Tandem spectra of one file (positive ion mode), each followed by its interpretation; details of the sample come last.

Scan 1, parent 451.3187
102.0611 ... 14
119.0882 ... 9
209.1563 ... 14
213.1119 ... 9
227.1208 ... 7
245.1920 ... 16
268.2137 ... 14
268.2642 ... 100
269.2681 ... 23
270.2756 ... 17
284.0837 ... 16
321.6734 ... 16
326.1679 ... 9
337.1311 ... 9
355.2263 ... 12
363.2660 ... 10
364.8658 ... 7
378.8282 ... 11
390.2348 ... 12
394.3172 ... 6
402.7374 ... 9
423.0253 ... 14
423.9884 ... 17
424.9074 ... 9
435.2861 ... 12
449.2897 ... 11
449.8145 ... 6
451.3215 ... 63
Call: Tentative composition C22H47N2O5S+. A better scan would help confirm this. It comes off at 312 s.

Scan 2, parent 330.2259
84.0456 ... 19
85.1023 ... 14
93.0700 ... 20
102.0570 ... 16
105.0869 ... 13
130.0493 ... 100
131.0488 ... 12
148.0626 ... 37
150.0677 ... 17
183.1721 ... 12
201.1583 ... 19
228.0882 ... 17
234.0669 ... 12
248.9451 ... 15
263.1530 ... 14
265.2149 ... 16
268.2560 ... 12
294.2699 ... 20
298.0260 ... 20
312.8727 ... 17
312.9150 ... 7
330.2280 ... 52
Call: [M+H]+ of C17H31NO5; a weak lead is glutamate dodecanoic acid, CCCCCCCCCCCC(=O)NC(CCC(=O)O)C(=O)O or something close to it. It comes off at 314 s.

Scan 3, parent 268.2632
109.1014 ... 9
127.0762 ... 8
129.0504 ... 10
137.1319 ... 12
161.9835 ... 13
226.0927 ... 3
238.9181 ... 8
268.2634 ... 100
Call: Tentative composition C17H34NO+. May be an in-source fragment. It comes off at 316 s.

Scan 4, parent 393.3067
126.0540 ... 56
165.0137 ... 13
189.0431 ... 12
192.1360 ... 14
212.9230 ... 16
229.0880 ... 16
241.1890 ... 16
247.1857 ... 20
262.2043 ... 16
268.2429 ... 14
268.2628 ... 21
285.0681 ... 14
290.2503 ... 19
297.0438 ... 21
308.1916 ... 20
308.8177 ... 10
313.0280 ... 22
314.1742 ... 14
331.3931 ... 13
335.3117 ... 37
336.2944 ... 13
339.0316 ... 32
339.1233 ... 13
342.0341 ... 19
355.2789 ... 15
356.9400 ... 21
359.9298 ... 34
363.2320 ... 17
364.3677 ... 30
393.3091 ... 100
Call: Tentative composition C21H42N2NaO3+. A better scan would help confirm this. Some main peaks are unassigned, so the spectrum may be mixed. It comes off at 316 s.

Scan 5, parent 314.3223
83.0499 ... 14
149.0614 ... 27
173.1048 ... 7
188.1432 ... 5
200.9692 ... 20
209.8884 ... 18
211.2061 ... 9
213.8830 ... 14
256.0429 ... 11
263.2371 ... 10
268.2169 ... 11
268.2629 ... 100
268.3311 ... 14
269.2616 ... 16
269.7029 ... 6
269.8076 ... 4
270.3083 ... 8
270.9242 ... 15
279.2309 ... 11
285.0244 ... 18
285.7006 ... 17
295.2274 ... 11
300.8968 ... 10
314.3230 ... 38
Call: Tentative composition C19H41N2O+. What was isolated is the M+1 isotope of that ion. It comes off at 319 s.

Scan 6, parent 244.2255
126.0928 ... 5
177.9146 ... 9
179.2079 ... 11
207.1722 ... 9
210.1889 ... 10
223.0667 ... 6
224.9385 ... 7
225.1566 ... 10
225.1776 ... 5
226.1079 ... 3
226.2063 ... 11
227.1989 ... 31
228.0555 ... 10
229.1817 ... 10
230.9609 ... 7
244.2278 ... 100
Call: Tentative composition C14H30NO2+. A better scan would help confirm this. It comes off at 320 s.

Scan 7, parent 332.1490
105.0340 ... 6 "C7H5O+"
148.9857 ... 11
149.0596 ... 100 "C9H9O2+"
149.0916 ... 6
149.1155 ... 6
150.0591 ... 18
155.1579 ... 5
167.0023 ... 7
197.0056 ... 7
214.9358 ... 6
215.0176 ... 6
217.0812 ... 7
241.0376 ... 8
243.7630 ... 5
258.0354 ... 2
267.0475 ... 5
290.8945 ... 6
291.1968 ... 9
312.8696 ... 7
312.9048 ... 5
314.0437 ... 4
315.1115 ... 6
315.1475 ... 7
315.1776 ... 7
316.1966 ... 5
Call: Tentative composition C18H22NO5+. Estimated probability 0.58. It comes off at 324 s.

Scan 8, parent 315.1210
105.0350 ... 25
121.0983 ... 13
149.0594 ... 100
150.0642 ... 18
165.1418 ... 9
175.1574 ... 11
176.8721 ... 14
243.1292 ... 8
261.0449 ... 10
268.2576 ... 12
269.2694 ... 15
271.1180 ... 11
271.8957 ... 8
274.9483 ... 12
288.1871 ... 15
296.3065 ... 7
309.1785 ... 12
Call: [M+H]+ of C18H18O5, probably Diethylene glycol dibenzoate, O=C(OCCOCCOC(=O)c1ccccc1)c1ccccc1. It comes off at 327 s.

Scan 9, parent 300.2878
118.0107 ... 9
143.1099 ... 10
165.1264 ... 15 "C11H17O+"
167.0230 ... 3
177.0894 ... 16
184.2251 ... 9
201.1191 ... 12
207.1080 ... 10
239.8797 ... 13
252.2462 ... 14
263.2278 ... 9
264.2664 ... 12 "C18H34N+"
265.1375 ... 8
281.9299 ... 5
282.2795 ... 100 "C18H36NO+"
282.9071 ... 8
283.2823 ... 41
292.8612 ... 12
Call: Likely formula C18H37NO2 ([M+H]+, ion C18H38NO2+). Estimated probability 0.89. It comes off at 328 s.

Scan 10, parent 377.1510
136.9105 ... 19
154.9322 ... 22
166.8917 ... 13
169.1012 ... 21
170.1127 ... 14
190.9571 ... 24
193.9873 ... 5
205.1608 ... 24
228.8741 ... 13
237.1239 ... 23
244.1456 ... 13
246.9041 ... 27
257.1085 ... 28
304.0211 ... 19
305.1038 ... 30
323.1182 ... 19 "C19H16FN2O2+"
325.1583 ... 19
340.1952 ... 13
341.1331 ... 92 "C19H18FN2O3+"
342.1402 ... 22
343.1243 ... 38
346.1383 ... 20
357.2675 ... 25
359.1393 ... 100 "C19H20FN2O4+"
360.1416 ... 19
361.1438 ... 16
365.0334 ... 24
375.1744 ... 22
375.2361 ... 20
377.1518 ... 25 "C19H22FN2O5+ precursor"
Call: Tentative composition C19H22FN2O5+. Estimated probability 0.60. It comes off at 329 s.

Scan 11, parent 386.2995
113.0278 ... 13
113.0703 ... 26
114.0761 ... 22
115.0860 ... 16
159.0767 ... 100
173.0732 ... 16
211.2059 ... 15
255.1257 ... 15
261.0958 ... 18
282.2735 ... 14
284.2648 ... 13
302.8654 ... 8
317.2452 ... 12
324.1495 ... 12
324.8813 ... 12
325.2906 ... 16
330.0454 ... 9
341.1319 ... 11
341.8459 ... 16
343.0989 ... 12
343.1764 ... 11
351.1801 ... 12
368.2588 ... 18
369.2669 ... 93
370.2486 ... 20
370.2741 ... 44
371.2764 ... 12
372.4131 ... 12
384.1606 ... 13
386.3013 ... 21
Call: Likely formula C20H39N3O4 ([M+H]+, ion C20H40N3O4+). It comes off at 333 s.

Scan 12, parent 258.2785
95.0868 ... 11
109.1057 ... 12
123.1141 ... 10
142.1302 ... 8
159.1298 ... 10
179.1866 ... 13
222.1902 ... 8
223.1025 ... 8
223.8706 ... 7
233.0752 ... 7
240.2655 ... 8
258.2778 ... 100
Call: Ion formula C16H36NO+; adduct and structure open. A better scan would help confirm this. It comes off at 338 s.

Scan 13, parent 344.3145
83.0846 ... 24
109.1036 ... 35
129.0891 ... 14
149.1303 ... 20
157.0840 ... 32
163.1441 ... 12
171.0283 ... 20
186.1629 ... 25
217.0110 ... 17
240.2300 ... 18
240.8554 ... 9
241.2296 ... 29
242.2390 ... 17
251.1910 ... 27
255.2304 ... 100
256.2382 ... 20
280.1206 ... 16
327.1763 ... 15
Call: Tentative composition C20H42NO3+. It comes off at 340 s.

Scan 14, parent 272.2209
90.0548 ... 100 "C3H8NO2+"
90.9954 ... 6
111.0812 ... 12 "C7H11O+"
147.9675 ... 3
161.1280 ... 11
169.1193 ... 11
173.1311 ... 13 "C13H17+"
181.1565 ... 11
183.1760 ... 28 "C12H23O+"
202.1087 ... 6
211.0558 ... 6
212.1740 ... 10
215.1753 ... 13
219.2108 ... 12
229.1604 ... 11
234.9668 ... 11
237.2268 ... 10
250.0148 ... 12
252.9645 ... 15
254.2363 ... 9
254.8781 ... 10
255.1961 ... 12 "C15H27O3+"
257.2176 ... 11
263.2567 ... 6
272.2214 ... 67 "C15H30NO3+ precursor"
Call: Likely formula C15H29NO3 ([M+H]+, ion C15H30NO3+). Estimated probability 0.86. It comes off at 343 s.
Structure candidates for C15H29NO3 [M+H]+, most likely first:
- N-Dodecanoyl-N-methylglycine, CCCCCCCCCCCC(=O)N(C)CC(=O)O: 21%
- 3-(dodecanoylamino)propanoic acid, CCCCCCCCCCCC(=O)NCCC(=O)O: 6%
- 2-(dodecanoylamino)propanoic acid, CCCCCCCCCCCC(=O)NC(C)C(=O)O: 5%
- not listed: 68%

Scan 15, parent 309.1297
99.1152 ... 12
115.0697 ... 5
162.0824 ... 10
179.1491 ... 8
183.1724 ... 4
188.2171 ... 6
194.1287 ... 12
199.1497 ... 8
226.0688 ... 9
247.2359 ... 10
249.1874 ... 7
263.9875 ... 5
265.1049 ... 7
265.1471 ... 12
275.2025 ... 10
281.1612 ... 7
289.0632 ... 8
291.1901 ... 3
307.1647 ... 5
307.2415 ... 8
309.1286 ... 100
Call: Ion formula C14H22NaO6+; adduct and structure open. This ion alone may not settle the call. It comes off at 346 s.

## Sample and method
Organism: Homo sapiens
Acquired on: maXis
Preparation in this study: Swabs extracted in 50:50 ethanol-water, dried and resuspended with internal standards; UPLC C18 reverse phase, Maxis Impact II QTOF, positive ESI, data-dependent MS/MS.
Sample metadata: method: reverse phase C18, positive ESI, Maxis Impact II; time: Week 6; clinical group: healthy; material: skin swab, armpit
Title: Lululemon clothes study
Tags: clothes, beauty
Accession: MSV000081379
